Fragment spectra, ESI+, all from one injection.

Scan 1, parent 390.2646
108.0451 21 C6H6NO+
109.1029 24
110.0614 16
134.0256 16
136.0393 100 C7H6NO2+
137.0437 10
138.0552 9 C7H8NO2+
139.1096 11
149.1302 12
152.0355 35
154.0511 29
175.1498 9
180.0280 20 C8H6NO4+
190.0458 17
191.0145 9
218.0794 25 C12H12NO3+ (loss of C11H24O)
219.2083 13 C16H27+ (loss of C7H9NO4)
232.0981 17 C13H14NO3+ (loss of C10H22O)
236.0878 10
237.2204 10 C16H29O+ (loss of C7H7NO3)
246.1118 16 C14H16NO3+ (loss of C9H20O)
250.1057 9 C13H16NO4+ (loss of C10H20)
252.0224 9
260.1247 14
264.1203 11 C14H18NO4+ (loss of C9H18)
274.1427 10 C16H20NO3+ (loss of C7H16O)
278.1395 11 C15H20NO4+ (loss of C8H16)
303.1805 8
306.1729 9
316.1948 11
320.1861 14 C18H26NO4+ (loss of C5H10)
321.2080 10
334.1985 9 C19H28NO4+ (loss of C4H8)
344.2594 9 C22H34NO2+ (loss of CH2O2)
372.2540 34 C23H34NO3+ (loss of H2O)
390.2654 26 C23H36NO4+ precursor
Interpretation: Best ion formula, uncertain: C23H36NO4+. (p = 0.84). RT = 11.3 min

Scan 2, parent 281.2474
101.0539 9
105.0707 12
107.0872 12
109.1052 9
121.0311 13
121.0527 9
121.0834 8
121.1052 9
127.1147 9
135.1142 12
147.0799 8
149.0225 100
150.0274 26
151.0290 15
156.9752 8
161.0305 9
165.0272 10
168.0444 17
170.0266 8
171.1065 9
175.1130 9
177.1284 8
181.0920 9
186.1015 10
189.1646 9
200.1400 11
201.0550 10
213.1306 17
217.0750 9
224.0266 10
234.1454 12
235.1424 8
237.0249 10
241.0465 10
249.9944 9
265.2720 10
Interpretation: Best ion formula, uncertain: C18H33O2+. Much of the strong signal is not assigned to this ion. RT = 10.6 min

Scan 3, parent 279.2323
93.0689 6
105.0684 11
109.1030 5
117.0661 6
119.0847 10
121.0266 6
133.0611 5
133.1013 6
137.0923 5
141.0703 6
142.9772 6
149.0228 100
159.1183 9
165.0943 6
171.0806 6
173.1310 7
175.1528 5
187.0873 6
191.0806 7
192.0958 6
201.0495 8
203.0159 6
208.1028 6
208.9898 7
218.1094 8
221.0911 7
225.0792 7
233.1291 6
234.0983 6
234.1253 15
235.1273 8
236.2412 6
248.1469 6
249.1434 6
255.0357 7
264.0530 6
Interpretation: Best ion formula, uncertain: C18H31O2+. Much of the strong signal is not assigned to this ion. RT = 10.8 min

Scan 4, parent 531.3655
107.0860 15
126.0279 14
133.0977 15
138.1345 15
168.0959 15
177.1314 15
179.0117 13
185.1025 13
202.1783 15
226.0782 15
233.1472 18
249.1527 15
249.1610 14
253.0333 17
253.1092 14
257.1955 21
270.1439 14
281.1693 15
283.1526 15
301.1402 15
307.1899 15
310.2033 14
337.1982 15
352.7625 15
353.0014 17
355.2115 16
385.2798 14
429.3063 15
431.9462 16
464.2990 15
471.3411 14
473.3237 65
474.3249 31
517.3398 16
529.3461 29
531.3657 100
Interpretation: Precursor loses C2H4O2 to 471.3411. By mass alone: 107.0860 C8H11+. RT = 10.9 min

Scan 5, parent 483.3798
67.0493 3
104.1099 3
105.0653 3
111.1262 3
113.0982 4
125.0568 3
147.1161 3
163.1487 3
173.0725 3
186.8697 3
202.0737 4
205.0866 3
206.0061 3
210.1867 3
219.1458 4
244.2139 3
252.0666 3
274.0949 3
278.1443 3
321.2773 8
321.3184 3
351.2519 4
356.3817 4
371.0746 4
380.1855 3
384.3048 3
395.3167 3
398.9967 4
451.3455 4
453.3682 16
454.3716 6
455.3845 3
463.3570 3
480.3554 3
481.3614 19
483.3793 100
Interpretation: Tentative formulas, best first: C27H51N2O5+ (score 0.12, explains 57%). Precursor loses CO to 455.3845, CH2O to 453.3682. By mass alone: 163.1487 C12H19+. RT = 11.8 min

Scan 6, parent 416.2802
93.0701 15 C7H9+
105.0685 23 C8H9+
107.0854 12 C8H11+
108.0433 13 C6H6NO+
109.0999 24 C8H13+
110.0592 13 C6H8NO+
123.1177 14 C9H15+
133.1013 14 C10H13+
134.0231 24 C7H4NO2+
136.0392 100 C7H6NO2+
149.1318 18 C11H17+
152.0339 49 C7H6NO3+
154.0495 50 C7H8NO3+
161.1320 15 C12H17+
164.0309 12
165.1284 12
176.0691 11 C10H10NO2+
180.0305 26
190.0501 13 C10H8NO3+
204.0652 30 C11H10NO3+
205.0702 15
208.0591 12 C10H10NO4+
218.0807 29 C12H12NO3+ (loss of C13H26O)
219.2063 11
222.0757 14 C11H12NO4+ (loss of C14H26)
232.0956 34 C13H14NO3+ (loss of C12H24O)
236.0917 13 C12H14NO4+ (loss of C13H24)
246.1146 19
250.1073 14 C13H16NO4+ (loss of C12H22)
260.1288 15 C15H18NO3+ (loss of C10H20O)
272.1272 11 C16H18NO3+ (loss of C9H20O)
276.1218 11 C15H18NO4+ (loss of C10H20)
292.1597 11
318.1693 11 C18H24NO4+ (loss of C7H14)
398.2728 15
414.3287 14
Interpretation: C25H38NO4+; most likely C25H37NO4 as [M+H]+. No structure assigned. Class: Benzene and substituted derivatives. (p = 0.89). RT = 11.6 min

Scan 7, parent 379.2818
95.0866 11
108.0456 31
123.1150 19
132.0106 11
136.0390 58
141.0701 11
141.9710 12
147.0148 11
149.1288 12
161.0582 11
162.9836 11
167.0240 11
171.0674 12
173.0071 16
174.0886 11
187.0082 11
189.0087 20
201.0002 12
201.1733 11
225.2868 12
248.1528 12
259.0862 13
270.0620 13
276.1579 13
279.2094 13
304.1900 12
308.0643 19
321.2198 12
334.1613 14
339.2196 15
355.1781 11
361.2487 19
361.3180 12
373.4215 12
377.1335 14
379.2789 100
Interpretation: By mass alone: 141.0701 C11H9+, 95.0866 C7H11+. RT = 11.8 min

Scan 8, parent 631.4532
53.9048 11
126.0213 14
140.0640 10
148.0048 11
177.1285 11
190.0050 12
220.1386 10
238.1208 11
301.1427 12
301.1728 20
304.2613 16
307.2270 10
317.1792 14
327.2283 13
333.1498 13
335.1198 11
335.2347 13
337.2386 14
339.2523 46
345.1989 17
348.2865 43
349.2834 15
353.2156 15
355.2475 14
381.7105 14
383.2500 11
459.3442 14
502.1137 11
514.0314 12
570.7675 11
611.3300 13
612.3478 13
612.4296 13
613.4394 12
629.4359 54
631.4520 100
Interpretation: Tentative formulas, best first: C33H63N2O9+ (score 0.15, explains 87%). Precursor loses H2O to 613.4394. RT = 11.1 min

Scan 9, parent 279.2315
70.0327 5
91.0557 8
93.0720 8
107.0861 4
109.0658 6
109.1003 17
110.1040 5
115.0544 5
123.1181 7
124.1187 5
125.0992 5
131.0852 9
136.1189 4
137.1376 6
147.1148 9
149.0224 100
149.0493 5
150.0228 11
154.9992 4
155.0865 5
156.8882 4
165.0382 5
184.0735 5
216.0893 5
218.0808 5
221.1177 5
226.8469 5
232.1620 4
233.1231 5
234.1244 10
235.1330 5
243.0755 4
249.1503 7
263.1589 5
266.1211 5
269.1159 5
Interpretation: The ion is C18H31O2+. This scan alone may not settle the call. Much of the strong signal is not assigned to this ion. RT = 11.1 min

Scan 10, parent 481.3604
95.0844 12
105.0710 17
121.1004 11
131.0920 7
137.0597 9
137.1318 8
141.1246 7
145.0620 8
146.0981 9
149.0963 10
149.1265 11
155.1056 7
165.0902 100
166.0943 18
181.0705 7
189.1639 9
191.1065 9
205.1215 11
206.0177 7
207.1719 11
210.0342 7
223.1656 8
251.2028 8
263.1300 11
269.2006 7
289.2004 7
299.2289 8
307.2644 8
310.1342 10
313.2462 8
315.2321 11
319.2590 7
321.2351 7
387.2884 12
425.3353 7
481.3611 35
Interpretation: By mass alone: 137.1318 C10H17+. RT = 10.7 min

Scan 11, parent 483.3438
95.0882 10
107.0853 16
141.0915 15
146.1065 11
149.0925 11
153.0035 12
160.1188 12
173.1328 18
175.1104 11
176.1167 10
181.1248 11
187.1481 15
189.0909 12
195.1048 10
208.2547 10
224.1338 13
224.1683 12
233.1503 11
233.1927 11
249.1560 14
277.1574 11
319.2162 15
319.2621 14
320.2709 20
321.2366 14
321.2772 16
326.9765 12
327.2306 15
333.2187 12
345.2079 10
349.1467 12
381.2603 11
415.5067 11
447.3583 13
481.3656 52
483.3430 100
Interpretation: By mass alone: 173.1328 C13H17+, 141.0915 C8H13O2+, 107.0853 C8H11+. RT = 10.9 min

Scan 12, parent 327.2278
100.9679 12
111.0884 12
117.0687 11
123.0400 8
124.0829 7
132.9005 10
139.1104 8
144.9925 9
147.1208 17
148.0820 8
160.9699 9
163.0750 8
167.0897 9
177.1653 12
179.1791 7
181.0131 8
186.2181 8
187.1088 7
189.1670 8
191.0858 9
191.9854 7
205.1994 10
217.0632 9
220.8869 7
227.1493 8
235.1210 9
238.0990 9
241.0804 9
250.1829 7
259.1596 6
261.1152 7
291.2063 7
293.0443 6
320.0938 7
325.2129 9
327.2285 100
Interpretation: Best ion formula, uncertain: C20H32NaO2+. This scan alone may not settle the call. RT = 11.8 min

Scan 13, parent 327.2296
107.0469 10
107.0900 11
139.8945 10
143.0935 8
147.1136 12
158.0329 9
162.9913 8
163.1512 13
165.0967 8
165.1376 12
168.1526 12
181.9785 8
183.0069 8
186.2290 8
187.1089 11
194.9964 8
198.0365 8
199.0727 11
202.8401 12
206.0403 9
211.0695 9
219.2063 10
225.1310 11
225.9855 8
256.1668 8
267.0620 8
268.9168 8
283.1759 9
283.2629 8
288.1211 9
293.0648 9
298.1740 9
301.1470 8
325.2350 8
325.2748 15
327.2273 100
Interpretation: Best ion formula, uncertain: C20H32NaO2+. This scan alone may not settle the call. RT = 11.9 min

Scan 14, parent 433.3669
95.9177 5
97.0972 7
104.0725 5
105.0724 5
111.1158 6 C8H15+
123.0787 11 C8H11O+
125.0598 8 C7H9O2+
131.0829 5
134.9273 5
135.0819 15
138.8316 6
151.0753 100 C9H11O2+
152.0773 15
153.0508 6
163.0743 6 C10H11O2+
163.1120 7 C11H15O+
164.0768 5
177.0906 30 C11H13O2+
177.1629 5 C13H21+
182.0805 6
191.1074 24 C12H15O2+
192.1088 8
193.1229 8 C12H17O2+
205.1225 22 C13H17O2+
214.0458 5
217.2013 5
219.1342 5
225.1319 5
253.2010 5
295.2967 18 C20H39O+ (loss of C8H10O2)
296.3010 8
301.1886 5
313.2708 5 C19H37O3+ (loss of C9H12)
351.2267 5
390.2327 5
392.2049 5
Interpretation: Best ion formula, uncertain: C28H49O3+. (p = 0.85). RT = 11.5 min.
Possible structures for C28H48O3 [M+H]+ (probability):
0.19 13'-Hydroxy-gamma-tocopherol, Cc1c(O)cc2c(c1C)OC(C)(CCCC(C)CCCC(C)CCCC(C)CO)CC2
0.81 not listed

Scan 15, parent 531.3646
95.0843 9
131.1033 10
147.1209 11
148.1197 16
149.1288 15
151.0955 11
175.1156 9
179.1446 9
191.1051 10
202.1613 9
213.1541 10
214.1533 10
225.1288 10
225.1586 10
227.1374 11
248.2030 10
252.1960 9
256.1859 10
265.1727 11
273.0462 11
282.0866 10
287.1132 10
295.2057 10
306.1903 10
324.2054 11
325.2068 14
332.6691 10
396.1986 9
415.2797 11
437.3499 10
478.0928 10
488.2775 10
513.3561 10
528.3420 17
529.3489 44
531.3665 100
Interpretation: Precursor loses H2O to 513.3561. RT = 10.8 min

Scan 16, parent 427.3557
52.0199 9
135.1198 12
137.0973 9
137.1411 9
140.0676 8
145.1027 9
149.0943 14 C10H13O+
149.1288 10
151.0751 20 C9H11O2+
157.1047 9
161.0662 9
163.1157 10
165.0910 100 C10H13O2+
174.1077 11
175.1367 9
177.0912 9 C11H13O2+
178.8335 9
188.0711 10
189.0908 19 C12H13O2+
190.0914 16
191.1076 21 C12H15O2+
203.1061 54 C13H15O2+
204.1031 9
205.1142 9
217.1202 9 C14H17O2+
221.1248 9
223.1499 9
231.1359 24 C15H19O2+ (loss of C14H28)
287.1839 10
299.1875 9
303.1866 16
322.1956 10
325.3323 9
356.2767 11
407.3303 9
411.3559 12
Interpretation: Best ion formula, uncertain: C29H47O2+. (p = 0.80). RT = 11.2 min

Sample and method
Listed for the study as a whole: Homo sapiens, Rattus norvegicus
Instrument: maXis
Preparation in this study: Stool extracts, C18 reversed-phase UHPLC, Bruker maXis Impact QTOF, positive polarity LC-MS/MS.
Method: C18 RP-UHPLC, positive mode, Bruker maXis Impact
Material: stool
Project: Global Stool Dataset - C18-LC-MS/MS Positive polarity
Tags: Stool
